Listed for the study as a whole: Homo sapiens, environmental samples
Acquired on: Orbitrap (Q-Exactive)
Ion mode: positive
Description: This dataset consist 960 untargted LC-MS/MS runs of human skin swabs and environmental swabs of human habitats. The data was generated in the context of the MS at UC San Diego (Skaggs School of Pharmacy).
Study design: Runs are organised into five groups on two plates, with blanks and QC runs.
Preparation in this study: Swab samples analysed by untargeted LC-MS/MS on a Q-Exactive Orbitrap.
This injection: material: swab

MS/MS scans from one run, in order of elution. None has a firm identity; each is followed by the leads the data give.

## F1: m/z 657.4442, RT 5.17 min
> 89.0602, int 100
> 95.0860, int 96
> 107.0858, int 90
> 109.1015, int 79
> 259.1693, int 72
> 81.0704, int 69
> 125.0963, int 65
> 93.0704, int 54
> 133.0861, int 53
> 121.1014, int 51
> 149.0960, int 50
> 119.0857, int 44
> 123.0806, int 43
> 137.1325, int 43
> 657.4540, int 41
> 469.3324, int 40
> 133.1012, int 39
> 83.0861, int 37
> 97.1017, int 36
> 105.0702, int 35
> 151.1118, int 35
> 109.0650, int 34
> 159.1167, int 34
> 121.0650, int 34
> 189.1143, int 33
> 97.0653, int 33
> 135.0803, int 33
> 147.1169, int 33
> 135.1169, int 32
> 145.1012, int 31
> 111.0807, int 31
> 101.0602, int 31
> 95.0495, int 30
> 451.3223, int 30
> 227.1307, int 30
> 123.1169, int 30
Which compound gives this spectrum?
Tentatively CCCCCCCCCC(=O)OCCOCCOCCOCCOCCOCCOCCOCCOCCOCCOCCO (C32H64O13, [M+H]+). This scan alone may not settle the call. Estimated probability 0.55.
Peak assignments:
  81.0704 C6H9+
  83.0861 C6H11+
  89.0602 C4H9O2+
  93.0704 C7H9+
  95.0495 C6H7O+
  95.0860 C7H11+
  97.0653 C6H9O+
  97.1017 C7H13+
  101.0602 C5H9O2+
  105.0702 C8H9+
  107.0858 C8H11+
  109.0650 C7H9O+
  109.1015 C8H13+
  111.0807 C7H11O+
  119.0857 C9H11+
  121.0650 C8H9O+
  121.1014 C9H13+
  123.1169 C9H15+
  125.0963 C8H13O+
  133.0861 C6H13O3+
  133.1012 C10H13+
  135.0803 C9H11O+
  135.1169 C10H15+
  137.1325 C10H17+
  145.1012 C11H13+
  147.1169 C11H15+
  149.0960 C10H13O+
  151.1118 C10H15O+
  159.1167 C12H15+
  259.1693 C17H23O2+
Candidates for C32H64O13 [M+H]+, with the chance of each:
  CCCCCCCCCC(=O)OCCOCCOCCOCCOCCOCCOCCOCCOCCOCCOCCO (55%)
  other (45%)

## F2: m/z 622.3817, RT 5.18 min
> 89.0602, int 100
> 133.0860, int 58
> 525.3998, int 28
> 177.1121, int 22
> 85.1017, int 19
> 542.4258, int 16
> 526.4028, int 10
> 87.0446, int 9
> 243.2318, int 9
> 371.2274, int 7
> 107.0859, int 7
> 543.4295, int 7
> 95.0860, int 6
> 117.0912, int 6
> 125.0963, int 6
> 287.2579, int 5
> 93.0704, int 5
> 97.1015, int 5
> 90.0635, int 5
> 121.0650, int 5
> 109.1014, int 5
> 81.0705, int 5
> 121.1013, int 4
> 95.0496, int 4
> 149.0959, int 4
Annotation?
Ion C27H60NO12S+, likely [M+NH4]+ of C27H56O12S; structure open. Class: Organic sulfuric acids and derivatives. Estimated probability 0.85.
Peak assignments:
  81.0705 C6H9+
  85.1017 C6H13+
  87.0446 C4H7O2+
  89.0602 C4H9O2+
  93.0704 C7H9+
  95.0496 C6H7O+
  95.0860 C7H11+
  97.1015 C7H13+
  107.0859 C8H11+
  109.1014 C8H13+
  117.0912 C6H13O2+
  121.0650 C8H9O+
  121.1013 C9H13+
  125.0963 C8H13O+
  133.0860 C6H13O3+
  149.0959 C10H13O+
  177.1121 C8H17O4+
  243.2318 C15H31O2+
  287.2579 C17H35O3+
  371.2274 C16H35O9+
  525.3998 C27H57O9+ (H3NO3S lost)
Candidates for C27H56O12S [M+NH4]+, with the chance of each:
  CCCCCCCCCCCOCCOCCOCCOCCOCCOCCOCCOCCOS(=O)(=O)O (in silico) (16%)
  other (84%)

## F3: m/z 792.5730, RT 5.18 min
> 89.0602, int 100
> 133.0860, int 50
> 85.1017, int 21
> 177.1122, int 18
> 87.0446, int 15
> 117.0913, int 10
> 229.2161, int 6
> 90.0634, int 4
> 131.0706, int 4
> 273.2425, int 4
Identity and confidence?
Low-mass fragments fit 117.0913 C6H13O2+, 89.0602 C4H9O2+, 87.0446 C4H7O2+, 85.1017 C6H13+. Formula: undetermined. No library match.

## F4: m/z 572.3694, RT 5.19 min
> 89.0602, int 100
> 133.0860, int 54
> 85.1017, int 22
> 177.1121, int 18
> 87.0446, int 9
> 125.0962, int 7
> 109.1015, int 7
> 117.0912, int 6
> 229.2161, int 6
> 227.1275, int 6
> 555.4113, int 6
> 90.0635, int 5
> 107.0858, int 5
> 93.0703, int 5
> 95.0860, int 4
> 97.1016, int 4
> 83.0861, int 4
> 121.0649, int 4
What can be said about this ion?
Low-mass fragments fit 117.0912 C6H13O2+, 109.1015 C8H13+, 89.0602 C4H9O2+, 87.0446 C4H7O2+, 85.1017 C6H13+. Ranked ion formulas (unconfirmed): C30H55NO7P+, score 0.41. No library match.

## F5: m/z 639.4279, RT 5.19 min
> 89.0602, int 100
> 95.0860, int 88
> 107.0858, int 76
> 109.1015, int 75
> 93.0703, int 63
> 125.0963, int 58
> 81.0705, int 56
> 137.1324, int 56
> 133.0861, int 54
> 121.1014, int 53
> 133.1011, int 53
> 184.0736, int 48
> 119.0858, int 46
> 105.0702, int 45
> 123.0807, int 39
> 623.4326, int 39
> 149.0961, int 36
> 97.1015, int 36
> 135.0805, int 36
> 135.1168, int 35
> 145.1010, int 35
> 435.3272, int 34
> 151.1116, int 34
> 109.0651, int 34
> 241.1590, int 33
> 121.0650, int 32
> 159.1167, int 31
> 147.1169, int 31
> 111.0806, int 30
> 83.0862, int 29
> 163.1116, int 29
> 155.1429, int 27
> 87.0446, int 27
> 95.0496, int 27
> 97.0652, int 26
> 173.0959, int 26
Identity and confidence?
Low-mass fragments fit 159.1167 C12H15+, 147.1169 C11H15+, 145.1010 C11H13+, 137.1324 C10H17+, 135.1168 C10H15+, 133.1011 C10H13+, 133.0861 C6H13O3+, 125.0963 C8H13O+, 121.1014 C9H13+, 121.0650 C8H9O+, 119.0858 C9H11+, 111.0806 C7H11O+, 109.1015 C8H13+, 109.0651 C7H9O+, 107.0858 C8H11+, 105.0702 C8H9+, 97.1015 C7H13+, 97.0652 C6H9O+, 95.0860 C7H11+, 95.0496 C6H7O+, 93.0703 C7H9+, 89.0602 C4H9O2+, 87.0446 C4H7O2+, 83.0862 C6H11+, 81.0705 C6H9+. Formula: undetermined. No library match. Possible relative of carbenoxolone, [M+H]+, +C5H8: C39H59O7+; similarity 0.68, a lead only.

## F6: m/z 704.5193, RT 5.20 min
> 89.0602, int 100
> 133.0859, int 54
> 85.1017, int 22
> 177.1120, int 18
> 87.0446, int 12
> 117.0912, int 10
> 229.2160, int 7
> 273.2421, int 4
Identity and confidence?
Tentatively CCCCCCCCCCOCCOCCOCCOCCOCCOCCOCCOCCOCCOCCOCCOCCO or a related isomer (C34H70O13, [M+NH4]+). Class: Organooxygen compounds. Estimated probability 0.54.
Peak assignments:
  85.1017 C6H13+
  87.0446 C4H7O2+
  89.0602 C4H9O2+
  117.0912 C6H13O2+
  133.0859 C6H13O3+
  177.1120 C8H17O4+
  229.2160 C14H29O2+
  273.2421 C16H33O3+
Candidates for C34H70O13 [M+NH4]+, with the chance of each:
  CCCCCCCCCCOCCOCCOCCOCCOCCOCCOCCOCCOCCOCCOCCOCCO (54%)
  other (46%)

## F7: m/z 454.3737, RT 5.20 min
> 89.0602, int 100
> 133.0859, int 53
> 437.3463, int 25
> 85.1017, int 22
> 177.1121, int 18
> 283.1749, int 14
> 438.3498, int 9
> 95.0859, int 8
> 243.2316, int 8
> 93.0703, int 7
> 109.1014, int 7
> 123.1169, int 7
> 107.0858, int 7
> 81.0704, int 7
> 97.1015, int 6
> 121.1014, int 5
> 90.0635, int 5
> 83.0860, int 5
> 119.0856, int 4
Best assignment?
Tentatively CCCCCCCCCCCOCCOCCOCCOCCOCCOCCO or a related isomer (C23H48O7, [M+NH4]+). Class: Organooxygen compounds. Estimated probability 0.63.
Peak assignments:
  81.0704 C6H9+
  83.0860 C6H11+
  85.1017 C6H13+
  89.0602 C4H9O2+
  93.0703 C7H9+
  95.0859 C7H11+
  97.1015 C7H13+
  107.0858 C8H11+
  109.1014 C8H13+
  119.0856 C9H11+
  121.1014 C9H13+
  123.1169 C9H15+
  133.0859 C6H13O3+
  177.1121 C8H17O4+
  243.2316 C15H31O2+
  283.1749 C12H27O7+ (C11H25N lost)
  437.3463 C23H49O7+ (NH3 lost)
Candidates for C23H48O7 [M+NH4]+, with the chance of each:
  CCCCCCCCCCCOCCOCCOCCOCCOCCOCCO (63%)
  other (37%)

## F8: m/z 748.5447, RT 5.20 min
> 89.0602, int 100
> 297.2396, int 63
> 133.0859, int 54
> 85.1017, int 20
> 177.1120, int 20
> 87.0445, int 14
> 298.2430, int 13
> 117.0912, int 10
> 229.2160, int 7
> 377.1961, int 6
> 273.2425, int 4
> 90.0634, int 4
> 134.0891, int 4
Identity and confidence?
Ion C36H78NO14+, likely [M+NH4]+ of C36H74O14; structure open. This scan alone may not settle the call. Estimated probability 0.71.
Peak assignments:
  85.1017 C6H13+
  87.0445 C4H7O2+
  89.0602 C4H9O2+
  117.0912 C6H13O2+
  133.0859 C6H13O3+
  177.1120 C8H17O4+
  229.2160 C14H29O2+
  273.2425 C16H33O3+
  377.1961 C21H29O6+
Candidates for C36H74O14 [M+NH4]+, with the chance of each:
  CCCCCCCCCCOCCOCCOCCOCCOCCOCCOCCOCCOCCOCCOCCOCCOCCO (24%)
  other (76%)

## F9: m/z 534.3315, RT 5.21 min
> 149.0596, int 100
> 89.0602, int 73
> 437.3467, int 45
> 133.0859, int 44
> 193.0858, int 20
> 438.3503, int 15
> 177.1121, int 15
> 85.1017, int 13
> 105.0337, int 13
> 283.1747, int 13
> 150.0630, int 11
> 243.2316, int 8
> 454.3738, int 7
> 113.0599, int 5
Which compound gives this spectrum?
Ion C23H52NO10S+, likely [M+NH4]+ of C23H48O10S; structure open. This scan alone may not settle the call. Estimated probability 0.79.
Peak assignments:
  85.1017 C6H13+
  89.0602 C4H9O2+
  105.0337 C7H5O+
  113.0599 C6H9O2+
  133.0859 C6H13O3+
  149.0596 C9H9O2+
  177.1121 C8H17O4+
  193.0858 C11H13O3+
  243.2316 C15H31O2+
  283.1747 C12H27O7+
  437.3467 C23H49O7+ (H3NO3S lost)
Candidates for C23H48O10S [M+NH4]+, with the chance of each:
  CCCCCCCCCCCOCCOCCOCCOCCOCCOCCOS(=O)(=O)O (in silico) (13%)
  other (87%)

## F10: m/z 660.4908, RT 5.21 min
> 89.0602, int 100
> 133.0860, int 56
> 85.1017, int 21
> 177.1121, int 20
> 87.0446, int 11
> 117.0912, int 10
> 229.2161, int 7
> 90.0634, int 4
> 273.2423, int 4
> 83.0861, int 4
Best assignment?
Tentatively CCCCCCCCCCOCCOCCOCCOCCOCCOCCOCCOCCOCCOCCOCCO or a related isomer (C32H66O12, [M+NH4]+). Class: Organooxygen compounds. Estimated probability 0.58.
Peak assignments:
  83.0861 C6H11+
  85.1017 C6H13+
  87.0446 C4H7O2+
  89.0602 C4H9O2+
  117.0912 C6H13O2+
  133.0860 C6H13O3+
  177.1121 C8H17O4+
  229.2161 C14H29O2+
  273.2423 C16H33O3+
Candidates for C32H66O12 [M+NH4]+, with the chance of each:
  CCCCCCCCCCOCCOCCOCCOCCOCCOCCOCCOCCOCCOCCOCCO (58%)
  other (42%)

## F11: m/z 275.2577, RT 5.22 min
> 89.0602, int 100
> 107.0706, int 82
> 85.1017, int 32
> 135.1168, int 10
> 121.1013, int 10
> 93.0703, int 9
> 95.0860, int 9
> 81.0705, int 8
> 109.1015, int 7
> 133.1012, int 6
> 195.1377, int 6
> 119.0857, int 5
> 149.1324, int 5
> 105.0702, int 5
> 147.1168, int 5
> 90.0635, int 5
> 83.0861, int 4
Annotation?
[M+H]+ of C16H34O3; probably 2-(2-dodecoxyethoxy)ethanol, CCCCCCCCCCCCOCCOCCO or a near isomer. Estimated probability 0.71.
Peak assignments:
  81.0705 C6H9+ (C10H26O3 lost)
  83.0861 C6H11+ (C10H24O3 lost)
  85.1017 C6H13+ (C10H22O3 lost)
  93.0703 C7H9+ (C9H26O3 lost)
  95.0860 C7H11+ (C9H24O3 lost)
  107.0706 C4H11O3+ (C12H24 lost)
  109.1015 C8H13+ (C8H22O3 lost)
  121.1013 C9H13+ (C7H22O3 lost)
  135.1168 C10H15+ (C6H20O3 lost)
  149.1324 C11H17+ (C5H18O3 lost)
Candidates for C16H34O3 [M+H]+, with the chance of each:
  2-(2-dodecoxyethoxy)ethanol, CCCCCCCCCCCCOCCOCCO (71%)
  other (29%)

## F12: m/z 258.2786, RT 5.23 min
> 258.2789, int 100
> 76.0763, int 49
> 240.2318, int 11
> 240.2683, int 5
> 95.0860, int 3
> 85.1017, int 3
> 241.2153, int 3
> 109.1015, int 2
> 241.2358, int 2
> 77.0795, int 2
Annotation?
Ion C16H36NO+, likely [M+H]+ of C16H35NO; structure open. Estimated probability 0.78.
Peak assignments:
  76.0763 C3H10NO+ (C13H26 lost)
  85.1017 C6H13+ (C10H23NO lost)
  95.0860 C7H11+ (C9H25NO lost)
  109.1015 C8H13+ (C8H23NO lost)
  240.2683 C16H34N+ (H2O lost)
  258.2789 C16H36NO+ precursor
Candidates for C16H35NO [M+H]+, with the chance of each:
  CCCCCCCCCCCC(C)NCCCO (in silico) (12%)
  CCCCCCCCCCCC(C)NCC(C)O (in silico) (6%)
  other (82%)

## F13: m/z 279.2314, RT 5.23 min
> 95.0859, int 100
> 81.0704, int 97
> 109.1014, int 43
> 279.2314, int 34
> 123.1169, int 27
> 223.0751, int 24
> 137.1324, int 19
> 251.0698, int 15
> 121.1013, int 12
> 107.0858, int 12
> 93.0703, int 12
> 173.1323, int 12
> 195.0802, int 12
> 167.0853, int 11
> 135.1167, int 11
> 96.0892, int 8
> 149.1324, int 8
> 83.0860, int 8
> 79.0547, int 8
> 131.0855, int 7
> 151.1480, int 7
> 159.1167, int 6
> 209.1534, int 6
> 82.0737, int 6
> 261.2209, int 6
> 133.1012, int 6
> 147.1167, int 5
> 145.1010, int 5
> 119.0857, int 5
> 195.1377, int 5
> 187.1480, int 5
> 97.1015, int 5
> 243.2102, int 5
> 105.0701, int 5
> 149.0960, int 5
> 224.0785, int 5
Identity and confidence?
Probably FA 18:3, C18H30O2, as [M+H]+. Estimated probability 0.82.
Peak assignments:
  79.0547 C6H7+
  81.0704 C6H9+ (C12H22O2 lost)
  83.0860 C6H11+ (C12H20O2 lost)
  93.0703 C7H9+ (C11H22O2 lost)
  95.0859 C7H11+ (C11H20O2 lost)
  97.1015 C7H13+ (C11H18O2 lost)
  105.0701 C8H9+ (C10H22O2 lost)
  107.0858 C8H11+ (C10H20O2 lost)
  109.1014 C8H13+ (C10H18O2 lost)
  119.0857 C9H11+ (C9H20O2 lost)
  121.1013 C9H13+ (C9H18O2 lost)
  123.1169 C9H15+ (C9H16O2 lost)
  131.0855 C10H11+ (C8H20O2 lost)
  133.1012 C10H13+ (C8H18O2 lost)
  135.1167 C10H15+ (C8H16O2 lost)
  137.1324 C10H17+ (C8H14O2 lost)
  145.1010 C11H13+ (C7H18O2 lost)
  147.1167 C11H15+ (C7H16O2 lost)
  149.0960 C10H13O+ (C8H18O lost)
  149.1324 C11H17+ (C7H14O2 lost)
  151.1480 C11H19+ (C7H12O2 lost)
  195.1377 C12H19O2+ (C6H12 lost)
  209.1534 C13H21O2+ (C5H10 lost)
  243.2102 C18H27+ (2 H2O lost)
  261.2209 C18H29O+ (H2O lost)
  279.2314 C18H31O2+ precursor

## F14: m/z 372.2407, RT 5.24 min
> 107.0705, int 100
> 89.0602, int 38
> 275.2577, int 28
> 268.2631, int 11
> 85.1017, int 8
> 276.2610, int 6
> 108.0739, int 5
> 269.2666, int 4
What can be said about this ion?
[M+NH4]+ of C16H34O6S; probably 2-(2-dodecoxyethoxy)ethyl hydrogen sulfate, CCCCCCCCCCCCOCCOCCOS(=O)(=O)O or a near isomer. Estimated probability 0.74.
Peak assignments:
  85.1017 C6H13+
  89.0602 C4H9O2+
  107.0705 C4H11O3+
  275.2577 C16H35O3+ (H3NO3S lost)
Candidates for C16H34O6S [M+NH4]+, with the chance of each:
  2-(2-dodecoxyethoxy)ethyl hydrogen sulfate, CCCCCCCCCCCCOCCOCCOS(=O)(=O)O (74%)
  other (26%)

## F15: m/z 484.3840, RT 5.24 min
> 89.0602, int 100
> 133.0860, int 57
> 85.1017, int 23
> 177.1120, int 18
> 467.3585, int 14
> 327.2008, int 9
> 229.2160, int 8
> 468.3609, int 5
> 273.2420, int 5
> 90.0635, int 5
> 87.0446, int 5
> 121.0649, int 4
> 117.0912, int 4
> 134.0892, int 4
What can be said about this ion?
Tentatively CCCCCCCCCCOCCOCCOCCOCCOCCOCCOCCO or a related isomer (C24H50O8, [M+NH4]+). Class: Organooxygen compounds. Estimated probability 0.50.
Peak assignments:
  85.1017 C6H13+
  87.0446 C4H7O2+
  89.0602 C4H9O2+
  117.0912 C6H13O2+
  121.0649 C8H9O+
  133.0860 C6H13O3+
  177.1120 C8H17O4+
  229.2160 C14H29O2+
  327.2008 C14H31O8+ (C10H23N lost)
  467.3585 C24H51O8+ (NH3 lost)
Candidates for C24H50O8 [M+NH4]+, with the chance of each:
  CCCCCCCCCCOCCOCCOCCOCCOCCOCCOCCO (50%)
  other (50%)
